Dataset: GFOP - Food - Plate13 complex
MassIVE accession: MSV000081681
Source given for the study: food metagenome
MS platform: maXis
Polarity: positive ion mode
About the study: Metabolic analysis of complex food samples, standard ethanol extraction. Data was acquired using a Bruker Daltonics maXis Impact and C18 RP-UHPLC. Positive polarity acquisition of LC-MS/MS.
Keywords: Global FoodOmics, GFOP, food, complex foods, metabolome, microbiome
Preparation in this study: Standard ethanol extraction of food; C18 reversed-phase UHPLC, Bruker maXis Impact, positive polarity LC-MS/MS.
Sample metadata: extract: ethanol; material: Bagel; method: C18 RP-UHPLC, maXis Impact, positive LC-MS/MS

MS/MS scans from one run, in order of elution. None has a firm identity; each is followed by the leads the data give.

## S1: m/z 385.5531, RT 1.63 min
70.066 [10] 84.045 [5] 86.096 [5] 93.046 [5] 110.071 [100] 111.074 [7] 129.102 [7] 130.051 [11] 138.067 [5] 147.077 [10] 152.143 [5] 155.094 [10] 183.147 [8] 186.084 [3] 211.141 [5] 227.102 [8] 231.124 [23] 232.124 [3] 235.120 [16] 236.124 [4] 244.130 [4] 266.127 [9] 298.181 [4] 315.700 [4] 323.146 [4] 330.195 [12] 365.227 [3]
Low-mass fragments fit 147.077 C5H11N2O3+, 129.102 C6H13N2O+, 110.071 C5H8N3+, 86.096 C5H12N+. No formula scored well. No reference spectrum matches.

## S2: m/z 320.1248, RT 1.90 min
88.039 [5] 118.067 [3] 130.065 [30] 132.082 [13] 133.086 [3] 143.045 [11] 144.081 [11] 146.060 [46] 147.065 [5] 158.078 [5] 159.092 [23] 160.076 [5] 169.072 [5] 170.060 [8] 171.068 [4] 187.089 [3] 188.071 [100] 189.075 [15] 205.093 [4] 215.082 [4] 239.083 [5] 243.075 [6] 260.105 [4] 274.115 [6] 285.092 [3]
[M+H]+ of C15H17N3O5; a weak lead is aspartyltryptophan, NC(CC(=O)O)C(=O)NC(Cc1c[nH]c2ccccc12)C(=O)O or something close to it. Class: Carboxylic acids and derivatives.
Peak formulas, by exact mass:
- 88.039: C3H6NO2+
- 130.065: C9H8N+ loss of C6H10N2O5
- 132.082: C9H10N+ loss of C6H8N2O5
- 143.045: C5H7N2O3+ loss of C10H11NO2
- 144.081: C10H10N+ loss of C5H8N2O5
- 146.060: C9H8NO+ loss of C6H10N2O4
- 159.092: C10H11N2+ loss of C5H7NO5
- 160.076: C10H10NO+ loss of C5H8N2O4
- 170.060: C11H8NO+ loss of C4H10N2O4
- 188.071: C11H10NO2+ loss of C4H8N2O3
- 215.082: C12H11N2O2+ loss of C3H7NO3
Candidates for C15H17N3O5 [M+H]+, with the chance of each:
- aspartyltryptophan, NC(CC(=O)O)C(=O)NC(Cc1c[nH]c2ccccc12)C(=O)O (0.62)
- NC(CC(=O)NC(Cc1c[nH]c2ccccc12)C(=O)O)C(=O)O (0.04)
- other (0.34)

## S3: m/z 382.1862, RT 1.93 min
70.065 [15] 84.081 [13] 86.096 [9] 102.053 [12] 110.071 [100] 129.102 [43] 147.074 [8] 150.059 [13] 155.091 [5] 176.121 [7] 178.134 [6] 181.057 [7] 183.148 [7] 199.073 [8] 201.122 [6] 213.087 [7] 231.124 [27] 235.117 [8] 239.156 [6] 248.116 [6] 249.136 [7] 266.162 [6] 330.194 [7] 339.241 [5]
Low-mass fragments fit 129.102 C6H13N2O+, 110.071 C5H8N3+, 84.081 C5H10N+, 70.065 C4H8N+. No formula scored well. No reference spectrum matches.

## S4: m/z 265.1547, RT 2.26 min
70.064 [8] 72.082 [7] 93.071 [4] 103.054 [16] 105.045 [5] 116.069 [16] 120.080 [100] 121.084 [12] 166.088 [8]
[M+H]+ of C14H20N2O3; a weak lead is Phenamide, CC(C)(N)CC(=O)NC(Cc1ccccc1)C(=O)O or something close to it. Class: Carboxylic acids and derivatives. This scan alone may not settle the call.
Peak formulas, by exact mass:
- 70.064: C4H8N+ loss of C10H13NO3
- 93.071: C7H9+ loss of C7H12N2O3
- 103.054: C8H7+ loss of C6H14N2O3
- 105.045: C6H5N2+ loss of C8H16O3
- 120.080: C8H10N+ loss of C6H11NO3

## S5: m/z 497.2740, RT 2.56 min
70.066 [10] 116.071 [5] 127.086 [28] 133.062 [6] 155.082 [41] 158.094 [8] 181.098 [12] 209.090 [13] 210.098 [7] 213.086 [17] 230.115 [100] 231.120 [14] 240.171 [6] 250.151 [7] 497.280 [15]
Tentative composition C22H37N6O7+. Class: Polypeptides.
Peak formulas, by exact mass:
- 70.066: C4H8N+
- 116.071: C5H10NO2+
- 155.082: C7H11N2O2+
- 181.098: C9H13N2O2+
- 209.090: C8H11N5O2+•
- 213.086: C7H11N5O3+•
- 240.171: C12H22N3O2+
- 250.151: C8H20N5O4+

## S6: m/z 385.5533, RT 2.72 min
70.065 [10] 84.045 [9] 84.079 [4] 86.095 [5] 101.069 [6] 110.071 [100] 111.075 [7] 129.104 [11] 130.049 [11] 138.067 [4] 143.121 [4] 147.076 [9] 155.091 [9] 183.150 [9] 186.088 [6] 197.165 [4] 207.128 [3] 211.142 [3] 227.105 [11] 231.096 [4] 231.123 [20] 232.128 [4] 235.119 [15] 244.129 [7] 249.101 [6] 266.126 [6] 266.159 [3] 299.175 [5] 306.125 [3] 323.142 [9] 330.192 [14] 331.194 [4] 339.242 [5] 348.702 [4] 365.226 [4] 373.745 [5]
Low-mass fragments fit 110.071 C5H8N3+, 84.045 C4H6NO+, 70.065 C4H8N+. No formula scored well. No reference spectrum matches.

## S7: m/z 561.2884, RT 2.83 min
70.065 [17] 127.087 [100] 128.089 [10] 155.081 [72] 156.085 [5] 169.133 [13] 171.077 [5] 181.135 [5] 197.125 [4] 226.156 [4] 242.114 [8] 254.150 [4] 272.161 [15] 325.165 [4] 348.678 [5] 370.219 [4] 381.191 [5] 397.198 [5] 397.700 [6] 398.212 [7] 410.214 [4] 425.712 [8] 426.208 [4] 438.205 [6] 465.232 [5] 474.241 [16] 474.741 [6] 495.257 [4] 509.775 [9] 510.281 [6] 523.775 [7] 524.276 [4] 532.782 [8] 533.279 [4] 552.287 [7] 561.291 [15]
Low-mass fragments fit 155.081 C7H11N2O2+, 127.087 C6H11N2O+, 70.065 C4H8N+. No formula scored well. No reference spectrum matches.

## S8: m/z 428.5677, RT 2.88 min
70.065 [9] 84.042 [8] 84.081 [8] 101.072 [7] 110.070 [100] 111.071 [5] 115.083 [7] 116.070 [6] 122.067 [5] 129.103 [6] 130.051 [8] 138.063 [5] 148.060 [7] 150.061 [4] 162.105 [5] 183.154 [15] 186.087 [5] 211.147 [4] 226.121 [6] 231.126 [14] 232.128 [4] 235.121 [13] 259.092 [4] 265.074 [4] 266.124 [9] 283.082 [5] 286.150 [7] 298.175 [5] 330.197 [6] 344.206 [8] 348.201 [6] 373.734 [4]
Low-mass fragments fit 129.103 C6H13N2O+, 116.070 C5H10NO2+, 84.081 C5H10N+, 70.065 C4H8N+. No formula scored well. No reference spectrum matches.

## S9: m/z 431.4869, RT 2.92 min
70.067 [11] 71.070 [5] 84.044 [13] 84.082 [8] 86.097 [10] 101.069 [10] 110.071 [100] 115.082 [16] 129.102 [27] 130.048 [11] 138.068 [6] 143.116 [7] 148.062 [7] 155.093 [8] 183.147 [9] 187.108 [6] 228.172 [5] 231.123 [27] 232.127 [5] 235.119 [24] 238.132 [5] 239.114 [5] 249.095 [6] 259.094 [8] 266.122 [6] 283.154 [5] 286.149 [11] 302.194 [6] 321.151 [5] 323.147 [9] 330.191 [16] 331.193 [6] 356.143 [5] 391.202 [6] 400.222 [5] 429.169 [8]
Low-mass fragments fit 148.062 C6H6N5+, 129.102 C6H13N2O+, 110.071 C5H8N3+, 86.097 C5H12N+. No formula scored well. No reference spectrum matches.

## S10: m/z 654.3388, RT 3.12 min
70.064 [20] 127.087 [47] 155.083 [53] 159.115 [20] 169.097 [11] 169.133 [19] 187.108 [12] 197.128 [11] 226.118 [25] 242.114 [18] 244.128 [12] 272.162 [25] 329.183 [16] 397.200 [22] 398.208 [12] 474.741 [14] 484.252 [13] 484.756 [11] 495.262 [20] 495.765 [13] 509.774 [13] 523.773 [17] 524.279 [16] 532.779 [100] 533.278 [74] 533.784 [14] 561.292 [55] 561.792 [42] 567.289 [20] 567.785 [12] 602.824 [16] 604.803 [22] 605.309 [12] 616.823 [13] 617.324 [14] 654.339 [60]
Low-mass fragments fit 169.097 C8H13N2O2+, 127.087 C6H11N2O+. No formula scored well. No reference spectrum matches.

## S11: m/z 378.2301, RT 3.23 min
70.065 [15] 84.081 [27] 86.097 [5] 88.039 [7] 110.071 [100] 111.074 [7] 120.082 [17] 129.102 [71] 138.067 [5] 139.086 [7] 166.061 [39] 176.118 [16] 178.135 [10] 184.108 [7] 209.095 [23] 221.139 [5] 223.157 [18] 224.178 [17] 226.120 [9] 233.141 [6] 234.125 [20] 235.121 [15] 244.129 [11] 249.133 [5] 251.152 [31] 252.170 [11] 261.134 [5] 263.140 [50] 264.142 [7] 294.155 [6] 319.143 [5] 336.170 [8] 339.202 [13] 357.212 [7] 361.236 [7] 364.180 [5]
Low-mass fragments fit 139.086 C7H11N2O+, 129.102 C6H13N2O+, 110.071 C5H8N3+, 88.039 C3H6NO2+, 84.081 C5H10N+, 70.065 C4H8N+. No formula scored well. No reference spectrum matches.

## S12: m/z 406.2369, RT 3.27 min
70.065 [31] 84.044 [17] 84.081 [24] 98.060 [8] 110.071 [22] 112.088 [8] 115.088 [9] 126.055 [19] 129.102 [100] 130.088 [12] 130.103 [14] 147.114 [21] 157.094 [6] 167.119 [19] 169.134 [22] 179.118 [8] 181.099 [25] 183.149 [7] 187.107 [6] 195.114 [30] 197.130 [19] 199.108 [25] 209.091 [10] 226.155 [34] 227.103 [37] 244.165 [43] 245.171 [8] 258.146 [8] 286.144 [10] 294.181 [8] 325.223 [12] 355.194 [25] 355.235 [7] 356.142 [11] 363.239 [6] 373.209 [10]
Low-mass fragments fit 129.102 C6H13N2O+, 126.055 C6H8NO2+, 110.071 C5H8N3+, 98.060 C5H8NO+, 84.081 C5H10N+, 84.044 C4H6NO+, 70.065 C4H8N+. No formula scored well. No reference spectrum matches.

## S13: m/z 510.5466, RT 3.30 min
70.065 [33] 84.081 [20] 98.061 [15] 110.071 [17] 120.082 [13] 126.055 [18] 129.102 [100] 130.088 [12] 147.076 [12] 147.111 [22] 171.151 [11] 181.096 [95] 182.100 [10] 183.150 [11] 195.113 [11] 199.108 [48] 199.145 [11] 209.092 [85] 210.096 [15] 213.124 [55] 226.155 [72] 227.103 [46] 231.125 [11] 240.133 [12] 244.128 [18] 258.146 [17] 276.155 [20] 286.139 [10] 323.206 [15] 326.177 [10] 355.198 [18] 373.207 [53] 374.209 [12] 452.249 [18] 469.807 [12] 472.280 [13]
Low-mass fragments fit 147.076 C5H11N2O3+, 129.102 C6H13N2O+, 126.055 C6H8NO2+, 110.071 C5H8N3+, 84.081 C5H10N+, 70.065 C4H8N+. No formula scored well. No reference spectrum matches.

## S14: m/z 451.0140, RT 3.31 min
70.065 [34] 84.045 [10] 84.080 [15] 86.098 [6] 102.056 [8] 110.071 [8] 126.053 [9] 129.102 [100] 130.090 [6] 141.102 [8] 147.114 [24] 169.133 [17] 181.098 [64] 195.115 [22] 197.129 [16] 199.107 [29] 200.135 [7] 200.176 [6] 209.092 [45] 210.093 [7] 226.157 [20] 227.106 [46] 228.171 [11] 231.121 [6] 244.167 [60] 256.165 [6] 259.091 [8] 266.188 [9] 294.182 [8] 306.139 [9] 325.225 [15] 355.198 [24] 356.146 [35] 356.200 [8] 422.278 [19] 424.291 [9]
Low-mass fragments fit 141.102 C7H13N2O+, 110.071 C5H8N3+, 70.065 C4H8N+. No formula scored well. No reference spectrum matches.

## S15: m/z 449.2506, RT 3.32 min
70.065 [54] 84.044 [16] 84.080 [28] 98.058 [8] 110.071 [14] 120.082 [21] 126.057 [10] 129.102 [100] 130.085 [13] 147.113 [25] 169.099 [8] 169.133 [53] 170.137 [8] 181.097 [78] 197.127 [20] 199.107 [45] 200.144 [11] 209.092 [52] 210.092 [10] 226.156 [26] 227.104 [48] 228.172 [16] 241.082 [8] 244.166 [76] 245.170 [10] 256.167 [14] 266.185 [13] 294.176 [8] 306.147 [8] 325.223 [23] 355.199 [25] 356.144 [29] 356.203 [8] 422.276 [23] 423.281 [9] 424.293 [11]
Low-mass fragments fit 169.133 C9H17N2O+, 147.113 C6H15N2O2+, 110.071 C5H8N3+, 84.080 C5H10N+, 84.044 C4H6NO+, 70.065 C4H8N+. Candidate ion formulas, none certain: C21H33N6O5+ (88% of fragment height). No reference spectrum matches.
